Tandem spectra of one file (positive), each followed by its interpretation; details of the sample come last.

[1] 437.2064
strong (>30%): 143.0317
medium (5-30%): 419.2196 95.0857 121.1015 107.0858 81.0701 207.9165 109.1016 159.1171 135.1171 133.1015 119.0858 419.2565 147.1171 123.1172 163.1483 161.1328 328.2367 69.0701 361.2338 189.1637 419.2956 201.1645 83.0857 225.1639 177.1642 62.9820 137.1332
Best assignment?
Low-mass fragments fit 121.1015 C9H13+, 109.1016 C8H13+, 107.0858 C8H11+, 95.0857 C7H11+, 81.0701 C6H9+. Observed at 1160 s.

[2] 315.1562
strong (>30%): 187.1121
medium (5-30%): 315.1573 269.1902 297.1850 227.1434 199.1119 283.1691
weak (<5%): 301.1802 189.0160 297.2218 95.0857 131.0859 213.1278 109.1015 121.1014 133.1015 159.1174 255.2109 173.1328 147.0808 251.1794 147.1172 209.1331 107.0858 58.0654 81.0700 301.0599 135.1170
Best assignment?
Ion C17H24NaO4+, likely [M+Na]+ of C17H24O4; structure open. A better scan would help confirm this. Observed at 1161 s.

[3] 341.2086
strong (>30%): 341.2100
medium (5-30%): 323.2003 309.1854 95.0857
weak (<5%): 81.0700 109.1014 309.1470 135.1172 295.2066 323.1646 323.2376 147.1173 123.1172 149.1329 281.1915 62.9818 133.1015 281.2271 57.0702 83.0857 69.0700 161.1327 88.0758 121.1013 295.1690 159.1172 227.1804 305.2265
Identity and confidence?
Main product ions: 323.2003 C20H28NaO2+, 109.1014 C8H13+, 95.0857 C7H11+, 81.0700 C6H9+. Ion C20H30NaO3+, likely [M+Na]+ of C20H30O3; structure open. Observed at 1161 s.

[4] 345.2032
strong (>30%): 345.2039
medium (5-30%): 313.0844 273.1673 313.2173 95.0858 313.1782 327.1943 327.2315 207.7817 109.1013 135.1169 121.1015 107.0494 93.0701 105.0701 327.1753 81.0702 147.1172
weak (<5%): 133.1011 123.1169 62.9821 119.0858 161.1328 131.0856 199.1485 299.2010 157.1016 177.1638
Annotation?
Ion C19H30NaO4+, likely [M+Na]+ of C19H30O4; structure open. A better scan would help confirm this. Observed at 1162 s.

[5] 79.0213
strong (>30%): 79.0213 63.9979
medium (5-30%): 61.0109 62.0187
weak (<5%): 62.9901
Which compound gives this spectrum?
C2H6OS, seen as [M+H]+; assigned to Dimethyl sulfoxide, C[S+](C)[O-]. Observed at 1162 s.
Structure candidates for C2H6OS [M+H]+, most likely first: Dimethyl sulfoxide, C[S+](C)[O-] (0.90); not listed (0.10)

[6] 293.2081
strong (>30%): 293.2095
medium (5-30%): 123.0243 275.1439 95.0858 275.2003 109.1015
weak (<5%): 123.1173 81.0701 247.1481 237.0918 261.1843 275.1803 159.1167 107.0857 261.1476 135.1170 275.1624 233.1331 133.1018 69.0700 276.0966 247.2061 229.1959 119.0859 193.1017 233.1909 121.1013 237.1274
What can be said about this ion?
Ion formula probably C16H30NaO3+. Another ion of the same compound would help confirm this. Observed at 1162 s.

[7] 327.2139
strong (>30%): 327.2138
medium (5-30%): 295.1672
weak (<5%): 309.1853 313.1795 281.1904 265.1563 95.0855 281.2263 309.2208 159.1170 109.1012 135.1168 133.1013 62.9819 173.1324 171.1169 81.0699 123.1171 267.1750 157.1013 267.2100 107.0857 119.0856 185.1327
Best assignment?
Ion formula probably C16H32NaO5+. Another ion of the same compound would help confirm this. Observed at 1163 s.

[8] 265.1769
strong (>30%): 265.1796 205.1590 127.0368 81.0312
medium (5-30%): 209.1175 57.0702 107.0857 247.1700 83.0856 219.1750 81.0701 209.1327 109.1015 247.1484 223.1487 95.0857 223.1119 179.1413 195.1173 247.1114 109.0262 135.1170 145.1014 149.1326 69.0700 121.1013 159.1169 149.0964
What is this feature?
Low-mass fragments fit 109.1015 C8H13+, 95.0857 C7H11+, 83.0856 C6H11+, 81.0701 C6H9+, 57.0702 C4H9+. Observed at 1163 s.

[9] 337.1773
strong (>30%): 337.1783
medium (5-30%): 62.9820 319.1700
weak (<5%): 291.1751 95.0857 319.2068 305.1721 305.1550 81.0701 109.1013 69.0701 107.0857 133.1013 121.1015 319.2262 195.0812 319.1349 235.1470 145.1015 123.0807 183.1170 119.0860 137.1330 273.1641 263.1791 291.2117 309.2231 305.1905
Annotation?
Ion formula probably C20H26NaO3+. A better scan would help confirm this. Observed at 1163 s.

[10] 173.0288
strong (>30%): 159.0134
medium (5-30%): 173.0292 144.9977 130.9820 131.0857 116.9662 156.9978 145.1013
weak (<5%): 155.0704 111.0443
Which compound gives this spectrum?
No confident match or formula. Observed at 1164 s.

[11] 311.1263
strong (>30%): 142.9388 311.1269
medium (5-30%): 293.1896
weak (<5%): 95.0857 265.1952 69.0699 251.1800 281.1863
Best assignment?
Ion formula probably C17H20NaO4+. Another ion of the same compound would help confirm this. Observed at 1164 s.

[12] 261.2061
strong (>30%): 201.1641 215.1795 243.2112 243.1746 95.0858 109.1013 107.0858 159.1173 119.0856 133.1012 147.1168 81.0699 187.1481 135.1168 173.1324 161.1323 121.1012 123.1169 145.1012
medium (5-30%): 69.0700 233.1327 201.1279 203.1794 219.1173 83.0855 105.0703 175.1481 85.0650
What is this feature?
Ion formula probably C14H29O4+. This spectrum alone may not be enough to confirm it. Observed at 1165 s.

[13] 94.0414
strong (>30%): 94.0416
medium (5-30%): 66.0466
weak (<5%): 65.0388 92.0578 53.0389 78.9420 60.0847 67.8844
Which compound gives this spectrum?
Precursor loses CO to 66.0466. Low-mass fragments fit 65.0388 C5H5+, 53.0389 C4H5+. Observed at 1165 s.

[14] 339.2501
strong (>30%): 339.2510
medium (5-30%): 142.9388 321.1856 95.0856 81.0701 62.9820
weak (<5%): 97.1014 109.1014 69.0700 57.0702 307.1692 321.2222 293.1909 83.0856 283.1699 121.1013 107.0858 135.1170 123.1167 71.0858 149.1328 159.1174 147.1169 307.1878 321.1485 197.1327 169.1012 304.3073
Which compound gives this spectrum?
Ion formula probably C18H36NaO4+. A better scan would help confirm this. Observed at 1166 s.

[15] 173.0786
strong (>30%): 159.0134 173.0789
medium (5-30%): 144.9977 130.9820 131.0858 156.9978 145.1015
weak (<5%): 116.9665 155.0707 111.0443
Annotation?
Ion formula probably C6H14NaO4+. Another ion of the same compound would help confirm this. Observed at 1166 s.

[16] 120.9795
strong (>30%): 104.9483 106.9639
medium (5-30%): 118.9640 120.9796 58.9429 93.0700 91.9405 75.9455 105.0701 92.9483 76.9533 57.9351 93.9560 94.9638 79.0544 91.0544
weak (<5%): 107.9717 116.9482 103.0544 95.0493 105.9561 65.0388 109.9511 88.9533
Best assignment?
Likely inorganic or metal-containing ion. Observed at 1167 s.

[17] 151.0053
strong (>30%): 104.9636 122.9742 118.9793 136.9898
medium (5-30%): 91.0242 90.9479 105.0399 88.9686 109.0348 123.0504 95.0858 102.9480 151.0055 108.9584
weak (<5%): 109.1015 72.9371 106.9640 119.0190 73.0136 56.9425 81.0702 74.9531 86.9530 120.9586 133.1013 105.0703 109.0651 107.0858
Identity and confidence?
Probably not a sample metabolite as such: iron adduct ion, FeC3H11O3+. Observed at 1167 s.

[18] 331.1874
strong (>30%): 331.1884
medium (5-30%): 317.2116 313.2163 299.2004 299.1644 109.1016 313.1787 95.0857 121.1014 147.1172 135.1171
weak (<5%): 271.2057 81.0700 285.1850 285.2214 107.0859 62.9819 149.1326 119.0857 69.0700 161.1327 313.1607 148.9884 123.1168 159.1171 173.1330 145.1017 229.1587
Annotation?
Main product ions: 313.1787 C18H26NaO3+, 147.1172 C11H15+, 135.1171 C10H15+, 121.1014 C9H13+, 109.1016 C8H13+, 95.0857 C7H11+. Ion formula probably C18H28NaO4+. Observed at 1167 s.

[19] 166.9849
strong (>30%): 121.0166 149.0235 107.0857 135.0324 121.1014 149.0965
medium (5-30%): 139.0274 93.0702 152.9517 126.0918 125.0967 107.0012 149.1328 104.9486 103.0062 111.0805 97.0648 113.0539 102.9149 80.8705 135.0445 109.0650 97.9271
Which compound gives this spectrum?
Likely inorganic or metal-containing ion. A better scan would help confirm this. Observed at 1170 s.

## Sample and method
Instrument: Q Exactive HF
Extract: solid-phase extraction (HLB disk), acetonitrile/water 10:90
Setting: river, Luxembourg monitoring
Method: LC-HRMS Q Exactive HF, positive mode
Material: river surface water
Project: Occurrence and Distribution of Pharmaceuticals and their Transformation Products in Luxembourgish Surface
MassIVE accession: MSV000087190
